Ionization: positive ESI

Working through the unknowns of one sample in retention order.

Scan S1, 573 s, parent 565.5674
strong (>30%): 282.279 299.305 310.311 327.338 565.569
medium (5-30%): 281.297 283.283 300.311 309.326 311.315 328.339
[M+H]+ of C36H72N2O2; probably N-[2-(hexadecanoylamino)ethyl]octadecanamide, CCCCCCCCCCCCCCCCCC(=O)NCCNC(=O)CCCCCCCCCCCCCCC or a near isomer.
Peak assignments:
565.569 C36H73N2O2+ (precursor)
327.338 C20H43N2O+
310.311 C20H40NO+
309.326 C20H41N2+
299.305 C18H39N2O+
282.279 C18H36NO+
Ranked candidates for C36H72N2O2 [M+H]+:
N-[2-(hexadecanoylamino)ethyl]octadecanamide, CCCCCCCCCCCCCCCCCC(=O)NCCNC(=O)CCCCCCCCCCCCCCC 0.73
not listed 0.27

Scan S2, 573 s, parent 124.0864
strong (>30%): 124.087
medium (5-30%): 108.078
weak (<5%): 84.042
Tentative composition C6H10N3+. This scan alone may not settle the call.

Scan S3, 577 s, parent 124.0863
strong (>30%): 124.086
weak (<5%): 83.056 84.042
Ion formula C6H10N3+; adduct and structure open. This scan alone may not settle the call.

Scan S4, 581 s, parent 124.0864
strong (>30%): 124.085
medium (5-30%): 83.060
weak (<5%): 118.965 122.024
Tentative composition C6H10N3+.
Peak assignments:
124.085 C6H10N3+ (precursor)
83.060 C4H7N2+

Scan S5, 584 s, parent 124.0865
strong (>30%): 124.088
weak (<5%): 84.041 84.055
C6H10N3+; most likely C6H9N3 as [M+H]+. No structure assigned. This scan alone may not settle the call.
Peak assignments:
124.088 C6H10N3+ (precursor)
84.055 C3H6N3+

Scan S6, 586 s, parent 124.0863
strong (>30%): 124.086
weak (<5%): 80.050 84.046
C6H10N3+; most likely C6H9N3 as [M+H]+. No structure assigned. This scan alone may not settle the call.
Peak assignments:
124.086 C6H10N3+ (precursor)
80.050 C5H6N+
Ranked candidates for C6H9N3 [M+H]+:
benzene-1,3,5-triamine, Nc1cc(N)cc(N)c1 0.18
benzene-1,2,4-triamine, Nc1ccc(N)c(N)c1 0.03
not listed 0.79

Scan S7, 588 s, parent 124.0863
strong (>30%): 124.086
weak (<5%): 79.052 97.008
Tentative composition C6H10N3+. This scan alone may not settle the call.

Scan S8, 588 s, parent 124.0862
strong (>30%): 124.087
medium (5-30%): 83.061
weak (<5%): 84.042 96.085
Tentative composition C6H10N3+.
Peak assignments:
124.087 C6H10N3+ (precursor)
83.061 C4H7N2+

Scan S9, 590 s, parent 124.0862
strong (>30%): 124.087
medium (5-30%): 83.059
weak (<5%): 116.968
Ion formula C6H10N3+; adduct and structure open. This scan alone may not settle the call.
Peak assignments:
124.087 C6H10N3+ (precursor)
83.059 C4H7N2+

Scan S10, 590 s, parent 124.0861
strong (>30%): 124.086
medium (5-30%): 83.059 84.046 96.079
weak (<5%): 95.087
Tentative composition C6H10N3+. This scan alone may not settle the call.

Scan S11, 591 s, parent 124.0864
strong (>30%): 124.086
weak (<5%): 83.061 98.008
Tentative composition C6H10N3+. This scan alone may not settle the call.
Peak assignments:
124.086 C6H10N3+ (precursor)
83.061 C4H7N2+

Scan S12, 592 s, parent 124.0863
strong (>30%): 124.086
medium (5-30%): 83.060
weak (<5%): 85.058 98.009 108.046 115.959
Tentative composition C6H10N3+. This scan alone may not settle the call.

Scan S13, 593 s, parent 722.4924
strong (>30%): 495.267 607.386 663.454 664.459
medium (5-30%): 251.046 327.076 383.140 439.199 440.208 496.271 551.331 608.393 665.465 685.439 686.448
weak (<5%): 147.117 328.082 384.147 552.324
Tentative composition C44H69NO5P+.
Peak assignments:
665.465 C42H66O4P+
663.454 C42H64O4P+
607.386 C38H56O4P+
495.267 C30H40O4P+
439.199 C26H32O4P+
327.076 C18H16O4P+
251.046 C12H12O4P+

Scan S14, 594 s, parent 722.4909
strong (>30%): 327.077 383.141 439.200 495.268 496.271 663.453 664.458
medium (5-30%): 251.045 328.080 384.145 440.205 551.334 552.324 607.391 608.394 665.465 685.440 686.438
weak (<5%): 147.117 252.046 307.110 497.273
Tentative composition C44H69NO5P+.

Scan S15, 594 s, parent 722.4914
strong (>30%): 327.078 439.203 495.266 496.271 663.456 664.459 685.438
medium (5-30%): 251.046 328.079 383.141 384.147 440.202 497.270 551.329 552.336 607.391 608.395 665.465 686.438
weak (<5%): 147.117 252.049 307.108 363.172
Tentative composition C44H69NO5P+.
Peak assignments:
663.456 C42H64O4P+
607.391 C38H56O4P+
551.329 C34H48O4P+
495.266 C30H40O4P+
439.203 C26H32O4P+
251.046 C12H12O4P+

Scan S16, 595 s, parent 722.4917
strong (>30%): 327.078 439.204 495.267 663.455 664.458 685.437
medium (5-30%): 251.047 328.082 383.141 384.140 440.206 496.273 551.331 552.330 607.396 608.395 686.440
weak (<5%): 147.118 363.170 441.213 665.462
Tentative composition C44H69NO5P+.
Peak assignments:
664.458 C42H65O4P+•
663.455 C42H64O4P+
551.331 C34H48O4P+
495.267 C30H40O4P+
439.204 C26H32O4P+
